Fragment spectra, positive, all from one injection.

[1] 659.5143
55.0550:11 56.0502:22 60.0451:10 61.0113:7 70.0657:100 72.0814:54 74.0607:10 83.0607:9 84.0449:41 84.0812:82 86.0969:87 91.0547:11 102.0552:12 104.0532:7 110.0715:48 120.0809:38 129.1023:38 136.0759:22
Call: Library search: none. Formula candidates: C43H67N2O3+ (85% of fragment height). Small ions: 120.0809 C8H10N+, 110.0715 C5H8N3+, 102.0552 C4H8NO2+, 91.0547 C7H7+, 86.0969 C5H12N+, 84.0812 C5H10N+, 84.0449 C4H6NO+, 83.0607 C4H7N2+, 74.0607 C3H8NO+, 72.0814 C4H10N+, 70.0657 C4H8N+, 60.0451 C2H6NO+, 56.0502 C3H6N+, 55.0550 C4H7+. Often a marker: 120.0809 (phenylalanine immonium), 110.0715 (histidine immonium), 86.0969 (leucine or isoleucine immonium); isomers are possible. It comes off at 2.5 min.

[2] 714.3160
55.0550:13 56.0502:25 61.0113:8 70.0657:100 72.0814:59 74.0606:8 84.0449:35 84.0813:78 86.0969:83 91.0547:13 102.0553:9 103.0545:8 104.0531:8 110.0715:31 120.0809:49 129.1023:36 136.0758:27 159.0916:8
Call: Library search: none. Formula: undetermined. Small ions: 159.0916 C10H11N2+, 120.0809 C8H10N+, 110.0715 C5H8N3+, 103.0545 C8H7+, 102.0553 C4H8NO2+, 91.0547 C7H7+, 86.0969 C5H12N+, 84.0813 C5H10N+, 84.0449 C4H6NO+, 74.0606 C3H8NO+, 72.0814 C4H10N+, 70.0657 C4H8N+, 56.0502 C3H6N+, 55.0550 C4H7+. Often a marker: 120.0809 (phenylalanine immonium), 110.0715 (histidine immonium), 86.0969 (leucine or isoleucine immonium); isomers are possible. It comes off at 2.5 min.

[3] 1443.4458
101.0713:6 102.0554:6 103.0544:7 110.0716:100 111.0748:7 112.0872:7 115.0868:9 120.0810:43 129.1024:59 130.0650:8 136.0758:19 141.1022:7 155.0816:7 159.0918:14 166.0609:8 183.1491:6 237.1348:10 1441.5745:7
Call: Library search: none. Formula: undetermined. Small ions: 159.0918 C10H11N2+, 130.0650 C9H8N+, 120.0810 C8H10N+, 115.0868 C5H11N2O+, 112.0872 C5H10N3+, 110.0716 C5H8N3+, 103.0544 C8H7+, 102.0554 C4H8NO2+, 101.0713 C4H9N2O+. Often a marker: 120.0810 (phenylalanine immonium), 110.0716 (histidine immonium); isomers are possible. It comes off at 2.5 min.

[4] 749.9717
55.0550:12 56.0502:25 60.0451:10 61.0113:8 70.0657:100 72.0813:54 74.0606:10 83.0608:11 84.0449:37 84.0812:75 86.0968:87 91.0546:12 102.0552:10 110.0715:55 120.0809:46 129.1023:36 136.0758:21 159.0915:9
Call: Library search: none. Formula: undetermined. Small ions: 159.0915 C10H11N2+, 120.0809 C8H10N+, 110.0715 C5H8N3+, 102.0552 C4H8NO2+, 91.0546 C7H7+, 86.0968 C5H12N+, 84.0812 C5H10N+, 84.0449 C4H6NO+, 83.0608 C4H7N2+, 74.0606 C3H8NO+, 72.0813 C4H10N+, 70.0657 C4H8N+, 60.0451 C2H6NO+, 56.0502 C3H6N+, 55.0550 C4H7+. Often a marker: 120.0809 (phenylalanine immonium), 110.0715 (histidine immonium), 86.0968 (leucine or isoleucine immonium); isomers are possible. It comes off at 2.5 min.

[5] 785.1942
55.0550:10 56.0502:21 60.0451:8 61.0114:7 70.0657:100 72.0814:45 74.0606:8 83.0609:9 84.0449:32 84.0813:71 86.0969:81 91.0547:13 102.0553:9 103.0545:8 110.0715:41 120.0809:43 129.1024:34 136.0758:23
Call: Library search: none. Formula: undetermined. Small ions: 120.0809 C8H10N+, 110.0715 C5H8N3+, 103.0545 C8H7+, 102.0553 C4H8NO2+, 91.0547 C7H7+, 86.0969 C5H12N+, 84.0813 C5H10N+, 84.0449 C4H6NO+, 83.0609 C4H7N2+, 74.0606 C3H8NO+, 72.0814 C4H10N+, 70.0657 C4H8N+, 60.0451 C2H6NO+, 56.0502 C3H6N+, 55.0550 C4H7+. Often a marker: 120.0809 (phenylalanine immonium), 110.0715 (histidine immonium), 86.0969 (leucine or isoleucine immonium); isomers are possible. It comes off at 2.6 min.

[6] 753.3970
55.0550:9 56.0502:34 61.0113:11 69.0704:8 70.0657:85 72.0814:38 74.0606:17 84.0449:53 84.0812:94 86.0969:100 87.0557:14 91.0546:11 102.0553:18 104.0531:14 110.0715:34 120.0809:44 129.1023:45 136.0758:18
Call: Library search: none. Formula: undetermined. Small ions: 120.0809 C8H10N+, 110.0715 C5H8N3+, 102.0553 C4H8NO2+, 91.0546 C7H7+, 87.0557 C3H7N2O+, 86.0969 C5H12N+, 84.0812 C5H10N+, 84.0449 C4H6NO+, 74.0606 C3H8NO+, 72.0814 C4H10N+, 70.0657 C4H8N+, 69.0704 C5H9+, 56.0502 C3H6N+, 55.0550 C4H7+. Often a marker: 120.0809 (phenylalanine immonium), 110.0715 (histidine immonium), 86.0969 (leucine or isoleucine immonium); isomers are possible. It comes off at 2.6 min.

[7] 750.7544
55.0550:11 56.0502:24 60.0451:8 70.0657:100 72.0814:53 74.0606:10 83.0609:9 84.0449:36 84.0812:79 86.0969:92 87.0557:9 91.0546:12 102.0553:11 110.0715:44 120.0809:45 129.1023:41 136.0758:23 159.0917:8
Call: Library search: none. Formula: undetermined. Small ions: 159.0917 C10H11N2+, 120.0809 C8H10N+, 110.0715 C5H8N3+, 102.0553 C4H8NO2+, 91.0546 C7H7+, 87.0557 C3H7N2O+, 86.0969 C5H12N+, 84.0812 C5H10N+, 84.0449 C4H6NO+, 83.0609 C4H7N2+, 74.0606 C3H8NO+, 72.0814 C4H10N+, 70.0657 C4H8N+, 60.0451 C2H6NO+, 56.0502 C3H6N+, 55.0550 C4H7+. Often a marker: 120.0809 (phenylalanine immonium), 110.0715 (histidine immonium), 86.0969 (leucine or isoleucine immonium); isomers are possible. It comes off at 2.6 min.

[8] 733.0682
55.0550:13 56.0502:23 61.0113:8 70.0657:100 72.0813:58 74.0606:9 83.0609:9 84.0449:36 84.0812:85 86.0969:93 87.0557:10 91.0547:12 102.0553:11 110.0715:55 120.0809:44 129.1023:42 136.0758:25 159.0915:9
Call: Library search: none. Formula: undetermined. Small ions: 159.0915 C10H11N2+, 120.0809 C8H10N+, 110.0715 C5H8N3+, 102.0553 C4H8NO2+, 91.0547 C7H7+, 87.0557 C3H7N2O+, 86.0969 C5H12N+, 84.0812 C5H10N+, 84.0449 C4H6NO+, 83.0609 C4H7N2+, 74.0606 C3H8NO+, 72.0813 C4H10N+, 70.0657 C4H8N+, 56.0502 C3H6N+, 55.0550 C4H7+. Often a marker: 120.0809 (phenylalanine immonium), 110.0715 (histidine immonium), 84.0812 (lysine or pipecolate immonium); isomers are possible. It comes off at 2.6 min.

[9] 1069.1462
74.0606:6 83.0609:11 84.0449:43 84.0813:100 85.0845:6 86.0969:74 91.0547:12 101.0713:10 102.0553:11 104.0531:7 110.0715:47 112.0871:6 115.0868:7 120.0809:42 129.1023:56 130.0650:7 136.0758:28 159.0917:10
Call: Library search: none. Formula: undetermined. Small ions: 159.0917 C10H11N2+, 130.0650 C9H8N+, 120.0809 C8H10N+, 115.0868 C5H11N2O+, 112.0871 C5H10N3+, 110.0715 C5H8N3+, 102.0553 C4H8NO2+, 101.0713 C4H9N2O+, 91.0547 C7H7+, 86.0969 C5H12N+, 84.0813 C5H10N+, 84.0449 C4H6NO+, 83.0609 C4H7N2+, 74.0606 C3H8NO+. Often a marker: 120.0809 (phenylalanine immonium), 110.0715 (histidine immonium), 86.0969 (leucine or isoleucine immonium); isomers are possible. It comes off at 2.6 min.

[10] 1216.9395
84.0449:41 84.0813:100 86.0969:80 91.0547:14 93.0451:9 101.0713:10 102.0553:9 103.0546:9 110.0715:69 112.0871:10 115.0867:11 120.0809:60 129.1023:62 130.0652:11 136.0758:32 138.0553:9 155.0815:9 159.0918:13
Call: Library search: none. Formula: undetermined. Small ions: 159.0918 C10H11N2+, 138.0553 C7H8NO2+, 130.0652 C9H8N+, 120.0809 C8H10N+, 115.0867 C5H11N2O+, 112.0871 C5H10N3+, 110.0715 C5H8N3+, 103.0546 C8H7+, 102.0553 C4H8NO2+, 101.0713 C4H9N2O+, 93.0451 C5H5N2+, 91.0547 C7H7+, 86.0969 C5H12N+, 84.0813 C5H10N+, 84.0449 C4H6NO+. Often a marker: 120.0809 (phenylalanine immonium), 110.0715 (histidine immonium), 84.0813 (lysine or pipecolate immonium); isomers are possible. It comes off at 2.6 min.

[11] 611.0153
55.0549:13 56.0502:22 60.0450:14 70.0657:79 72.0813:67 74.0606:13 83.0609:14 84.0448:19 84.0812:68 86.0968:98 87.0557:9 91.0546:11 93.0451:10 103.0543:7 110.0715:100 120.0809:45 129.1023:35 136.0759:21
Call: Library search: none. Formula: undetermined. Small ions: 120.0809 C8H10N+, 110.0715 C5H8N3+, 103.0543 C8H7+, 93.0451 C5H5N2+, 91.0546 C7H7+, 87.0557 C3H7N2O+, 86.0968 C5H12N+, 84.0812 C5H10N+, 84.0448 C4H6NO+, 83.0609 C4H7N2+, 74.0606 C3H8NO+, 72.0813 C4H10N+, 70.0657 C4H8N+, 60.0450 C2H6NO+, 56.0502 C3H6N+, 55.0549 C4H7+. Often a marker: 120.0809 (phenylalanine immonium), 110.0715 (histidine immonium), 84.0812 (lysine or pipecolate immonium); isomers are possible. It comes off at 2.6 min.

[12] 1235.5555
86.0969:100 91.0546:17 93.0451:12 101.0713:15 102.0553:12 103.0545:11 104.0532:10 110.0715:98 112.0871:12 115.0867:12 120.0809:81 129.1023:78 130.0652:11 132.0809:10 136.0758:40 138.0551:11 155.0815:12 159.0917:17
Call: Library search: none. Formula: undetermined. Small ions: 159.0917 C10H11N2+, 132.0809 C9H10N+, 130.0652 C9H8N+, 120.0809 C8H10N+, 115.0867 C5H11N2O+, 112.0871 C5H10N3+, 110.0715 C5H8N3+, 103.0545 C8H7+, 102.0553 C4H8NO2+, 101.0713 C4H9N2O+, 93.0451 C5H5N2+, 91.0546 C7H7+, 86.0969 C5H12N+. Often a marker: 159.0917 (tryptophan immonium), 120.0809 (phenylalanine immonium), 110.0715 (histidine immonium); isomers are possible. It comes off at 2.6 min.

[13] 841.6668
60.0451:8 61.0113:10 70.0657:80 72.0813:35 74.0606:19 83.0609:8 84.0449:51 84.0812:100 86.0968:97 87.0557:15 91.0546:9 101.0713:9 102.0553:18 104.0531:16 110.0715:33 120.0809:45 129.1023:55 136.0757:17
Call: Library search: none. Formula: undetermined. Small ions: 120.0809 C8H10N+, 110.0715 C5H8N3+, 102.0553 C4H8NO2+, 101.0713 C4H9N2O+, 91.0546 C7H7+, 87.0557 C3H7N2O+, 86.0968 C5H12N+, 84.0812 C5H10N+, 84.0449 C4H6NO+, 83.0609 C4H7N2+, 74.0606 C3H8NO+, 72.0813 C4H10N+, 70.0657 C4H8N+, 60.0451 C2H6NO+. Often a marker: 120.0809 (phenylalanine immonium), 110.0715 (histidine immonium), 86.0968 (leucine or isoleucine immonium); isomers are possible. It comes off at 2.7 min.

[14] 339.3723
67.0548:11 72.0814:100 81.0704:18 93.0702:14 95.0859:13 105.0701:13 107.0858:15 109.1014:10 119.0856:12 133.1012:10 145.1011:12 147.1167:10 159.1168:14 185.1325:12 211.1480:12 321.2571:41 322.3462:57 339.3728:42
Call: Ion formula probably C22H47N2+. It comes off at 2.7 min.
Annotated peaks: m/z 339.3728 C22H47N2+ precursor; m/z 322.3462 C22H44N+ loss of NH3; m/z 109.1014 C8H13+; m/z 107.0858 C8H11+; m/z 95.0859 C7H11+; m/z 93.0702 C7H9+; m/z 81.0704 C6H9+; m/z 72.0814 C4H10N+; m/z 67.0548 C5H7+
Chance of each structure for C22H46N2 [M+H]+: N'-[(Z)-octadec-9-enyl]butane-1,4-diamine, CCCCCCCCC=CCCCCCCCCNCCCCN, p=0.18; other, p=0.82

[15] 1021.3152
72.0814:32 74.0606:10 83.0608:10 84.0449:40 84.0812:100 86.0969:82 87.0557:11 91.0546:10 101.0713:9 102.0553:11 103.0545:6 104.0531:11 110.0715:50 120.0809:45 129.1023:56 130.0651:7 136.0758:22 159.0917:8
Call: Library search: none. Formula: undetermined. Small ions: 159.0917 C10H11N2+, 130.0651 C9H8N+, 120.0809 C8H10N+, 110.0715 C5H8N3+, 103.0545 C8H7+, 102.0553 C4H8NO2+, 101.0713 C4H9N2O+, 91.0546 C7H7+, 87.0557 C3H7N2O+, 86.0969 C5H12N+, 84.0812 C5H10N+, 84.0449 C4H6NO+, 83.0608 C4H7N2+, 74.0606 C3H8NO+, 72.0814 C4H10N+. Often a marker: 120.0809 (phenylalanine immonium), 110.0715 (histidine immonium), 84.0812 (lysine or pipecolate immonium); isomers are possible. It comes off at 2.7 min.

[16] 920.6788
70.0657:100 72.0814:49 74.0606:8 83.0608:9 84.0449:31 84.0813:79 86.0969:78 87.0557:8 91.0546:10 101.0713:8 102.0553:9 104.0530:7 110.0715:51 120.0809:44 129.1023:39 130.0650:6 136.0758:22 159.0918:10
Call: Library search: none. Formula: undetermined. Small ions: 159.0918 C10H11N2+, 130.0650 C9H8N+, 120.0809 C8H10N+, 110.0715 C5H8N3+, 102.0553 C4H8NO2+, 101.0713 C4H9N2O+, 91.0546 C7H7+, 87.0557 C3H7N2O+, 86.0969 C5H12N+, 84.0813 C5H10N+, 84.0449 C4H6NO+, 83.0608 C4H7N2+, 74.0606 C3H8NO+, 72.0814 C4H10N+, 70.0657 C4H8N+. Often a marker: 120.0809 (phenylalanine immonium), 110.0715 (histidine immonium), 84.0813 (lysine or pipecolate immonium); isomers are possible. It comes off at 2.7 min.

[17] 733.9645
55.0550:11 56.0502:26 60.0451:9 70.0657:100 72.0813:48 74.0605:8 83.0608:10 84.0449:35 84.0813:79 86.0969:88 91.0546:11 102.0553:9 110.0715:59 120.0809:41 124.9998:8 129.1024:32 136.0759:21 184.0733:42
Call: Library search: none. Formula: undetermined. Small ions: 120.0809 C8H10N+, 110.0715 C5H8N3+, 102.0553 C4H8NO2+, 91.0546 C7H7+, 86.0969 C5H12N+, 84.0813 C5H10N+, 84.0449 C4H6NO+, 83.0608 C4H7N2+, 74.0605 C3H8NO+, 72.0813 C4H10N+, 70.0657 C4H8N+, 60.0451 C2H6NO+, 56.0502 C3H6N+, 55.0550 C4H7+. Often a marker: 120.0809 (phenylalanine immonium), 110.0715 (histidine immonium), 84.0813 (lysine or pipecolate immonium); isomers are possible. It comes off at 2.7 min.

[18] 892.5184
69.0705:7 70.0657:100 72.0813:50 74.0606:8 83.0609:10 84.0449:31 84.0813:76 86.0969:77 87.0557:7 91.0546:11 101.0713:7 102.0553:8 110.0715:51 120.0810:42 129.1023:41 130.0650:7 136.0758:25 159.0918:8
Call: Ion formula probably C47H70N7O10+. It comes off at 2.7 min.
Annotated peaks: m/z 159.0918 C10H11N2+; m/z 136.0758 C8H10NO+; m/z 130.0650 C9H8N+; m/z 129.1023 C6H13N2O+; m/z 120.0810 C8H10N+; m/z 110.0715 C5H8N3+; m/z 102.0553 C4H8NO2+; m/z 101.0713 C4H9N2O+; m/z 91.0546 C7H7+; m/z 87.0557 C3H7N2O+; m/z 86.0969 C5H12N+; m/z 84.0813 C5H10N+; m/z 84.0449 C4H6NO+; m/z 83.0609 C4H7N2+; m/z 74.0606 C3H8NO+; m/z 72.0813 C4H10N+; m/z 70.0657 C4H8N+; m/z 69.0705 C5H9+

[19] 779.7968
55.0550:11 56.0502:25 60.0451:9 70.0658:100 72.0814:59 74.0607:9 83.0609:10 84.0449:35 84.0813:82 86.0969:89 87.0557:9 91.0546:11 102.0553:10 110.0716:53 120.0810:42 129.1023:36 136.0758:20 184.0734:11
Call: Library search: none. Formula: undetermined. Small ions: 120.0810 C8H10N+, 110.0716 C5H8N3+, 102.0553 C4H8NO2+, 91.0546 C7H7+, 87.0557 C3H7N2O+, 86.0969 C5H12N+, 84.0813 C5H10N+, 84.0449 C4H6NO+, 83.0609 C4H7N2+, 74.0607 C3H8NO+, 72.0814 C4H10N+, 70.0658 C4H8N+, 60.0451 C2H6NO+, 56.0502 C3H6N+, 55.0550 C4H7+. Often a marker: 120.0810 (phenylalanine immonium), 110.0716 (histidine immonium), 84.0813 (lysine or pipecolate immonium); isomers are possible. It comes off at 2.8 min.

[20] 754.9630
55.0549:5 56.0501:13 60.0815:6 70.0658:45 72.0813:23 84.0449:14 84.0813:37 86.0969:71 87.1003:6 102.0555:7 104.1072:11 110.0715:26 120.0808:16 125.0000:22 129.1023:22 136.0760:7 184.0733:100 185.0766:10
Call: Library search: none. Formula: undetermined. Small ions: 136.0760 C8H10NO+, 120.0808 C8H10N+, 110.0715 C5H8N3+, 104.1072 C5H14NO+, 102.0555 C4H8NO2+, 86.0969 C5H12N+, 84.0813 C5H10N+, 84.0449 C4H6NO+, 72.0813 C4H10N+, 70.0658 C4H8N+, 60.0815 C3H10N+, 56.0501 C3H6N+, 55.0549 C4H7+. Often a marker: 120.0808 (phenylalanine immonium), 110.0715 (histidine immonium), 84.0813 (lysine or pipecolate immonium); isomers are possible. It comes off at 2.9 min.

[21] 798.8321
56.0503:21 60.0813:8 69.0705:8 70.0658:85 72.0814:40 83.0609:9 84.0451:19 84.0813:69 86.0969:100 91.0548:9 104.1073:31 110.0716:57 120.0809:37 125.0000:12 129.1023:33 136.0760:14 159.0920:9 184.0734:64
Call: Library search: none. Formula: undetermined. Small ions: 159.0920 C10H11N2+, 136.0760 C8H10NO+, 120.0809 C8H10N+, 110.0716 C5H8N3+, 104.1073 C5H14NO+, 91.0548 C7H7+, 86.0969 C5H12N+, 84.0813 C5H10N+, 84.0451 C4H6NO+, 83.0609 C4H7N2+, 72.0814 C4H10N+, 70.0658 C4H8N+, 69.0705 C5H9+, 60.0813 C3H10N+, 56.0503 C3H6N+. Often a marker: 120.0809 (phenylalanine immonium), 110.0716 (histidine immonium), 104.1073 (choline); isomers are possible. It comes off at 2.9 min.

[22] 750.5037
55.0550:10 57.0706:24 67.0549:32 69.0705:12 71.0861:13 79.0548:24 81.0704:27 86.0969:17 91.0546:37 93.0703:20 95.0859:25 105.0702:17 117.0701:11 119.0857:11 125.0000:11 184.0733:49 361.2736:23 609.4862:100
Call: Ion formula probably C42H73NO8P+. Likely class: Glycerophospholipids. It comes off at 3.6 min.
Annotated peaks: m/z 361.2736 C23H37O3+; m/z 184.0733 C5H15NO4P+; m/z 125.0000 C2H6O4P+; m/z 119.0857 C9H11+; m/z 117.0701 C9H9+; m/z 105.0702 C8H9+; m/z 95.0859 C7H11+; m/z 93.0703 C7H9+; m/z 91.0546 C7H7+; m/z 86.0969 C5H12N+; m/z 81.0704 C6H9+; m/z 79.0548 C6H7+; m/z 71.0861 C5H11+; m/z 69.0705 C5H9+; m/z 67.0549 C5H7+; m/z 57.0706 C4H9+; m/z 55.0550 C4H7+

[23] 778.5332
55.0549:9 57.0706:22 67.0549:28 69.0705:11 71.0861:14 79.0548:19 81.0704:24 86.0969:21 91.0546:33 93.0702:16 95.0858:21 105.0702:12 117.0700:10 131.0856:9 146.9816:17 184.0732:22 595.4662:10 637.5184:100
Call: The ion is C44H77NO8P+. Likely class: Glycerophospholipids. It comes off at 3.8 min.
Annotated peaks: m/z 184.0732 C5H15NO4P+; m/z 131.0856 C10H11+; m/z 117.0700 C9H9+; m/z 105.0702 C8H9+; m/z 95.0858 C7H11+; m/z 93.0702 C7H9+; m/z 91.0546 C7H7+; m/z 86.0969 C5H12N+; m/z 81.0704 C6H9+; m/z 79.0548 C6H7+; m/z 71.0861 C5H11+; m/z 69.0705 C5H9+; m/z 67.0549 C5H7+; m/z 57.0706 C4H9+; m/z 55.0549 C4H7+

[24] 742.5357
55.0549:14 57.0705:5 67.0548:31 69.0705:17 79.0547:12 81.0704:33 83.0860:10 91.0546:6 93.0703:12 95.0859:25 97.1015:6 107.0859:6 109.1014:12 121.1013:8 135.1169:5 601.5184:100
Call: Ion formula probably C39H78NNaO8P+. Likely class: Glycerophospholipids. Another ion of the same compound would help confirm this. It comes off at 3.9 min.
Annotated peaks: m/z 601.5184 C37H70NaO4+; m/z 135.1169 C10H15+; m/z 121.1013 C9H13+; m/z 109.1014 C8H13+; m/z 107.0859 C8H11+; m/z 97.1015 C7H13+; m/z 95.0859 C7H11+; m/z 93.0703 C7H9+; m/z 91.0546 C7H7+; m/z 83.0860 C6H11+; m/z 81.0704 C6H9+; m/z 79.0547 C6H7+; m/z 69.0705 C5H9+; m/z 67.0548 C5H7+; m/z 57.0705 C4H9+; m/z 55.0549 C4H7+

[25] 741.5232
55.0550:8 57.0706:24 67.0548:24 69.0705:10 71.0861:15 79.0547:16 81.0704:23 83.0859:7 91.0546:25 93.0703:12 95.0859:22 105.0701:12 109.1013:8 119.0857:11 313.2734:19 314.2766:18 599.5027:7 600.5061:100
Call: The ion is C41H75NO8P+. Likely class: Glycerophospholipids. What was isolated is the M+1 isotope of that ion. It comes off at 3.9 min.

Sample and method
Sample origin: Golden Syrian hamster
Instrument: Q Exactive Plus
Health: uninfected
Material: liver
Treatment: no antibiotics
Method: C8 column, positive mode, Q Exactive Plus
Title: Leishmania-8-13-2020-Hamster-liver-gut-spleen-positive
